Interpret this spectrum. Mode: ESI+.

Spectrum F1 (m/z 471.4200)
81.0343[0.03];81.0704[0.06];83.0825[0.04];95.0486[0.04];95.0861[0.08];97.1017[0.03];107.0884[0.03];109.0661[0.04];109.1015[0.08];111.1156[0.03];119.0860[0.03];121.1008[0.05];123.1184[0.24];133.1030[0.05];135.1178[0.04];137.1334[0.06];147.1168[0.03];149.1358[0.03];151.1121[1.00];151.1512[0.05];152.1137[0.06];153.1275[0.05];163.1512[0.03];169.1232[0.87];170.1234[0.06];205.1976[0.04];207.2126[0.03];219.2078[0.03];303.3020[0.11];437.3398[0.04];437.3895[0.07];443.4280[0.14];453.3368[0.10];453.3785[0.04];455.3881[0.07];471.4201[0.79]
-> Best ion formula, uncertain: C32H55O2+. Retention time: 982 s.
Assigned peaks: 471.4201 precursor; 455.3881 C31H51O2+ (CH4 lost); 443.4280 C31H55O+ (CO lost); 169.1232 C10H17O2+; 153.1275 C10H17O+; 151.1121 C10H15O+; 137.1334 C10H17+; 109.1015 C8H13+; 109.0661 C7H9O+; 95.0861 C7H11+; 81.0704 C6H9+

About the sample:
Source given for the study: eudicotyledons
Instrument: Maxis II q-TOF
Preparation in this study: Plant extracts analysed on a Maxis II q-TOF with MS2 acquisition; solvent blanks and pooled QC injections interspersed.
Study: Various plant parts
MassIVE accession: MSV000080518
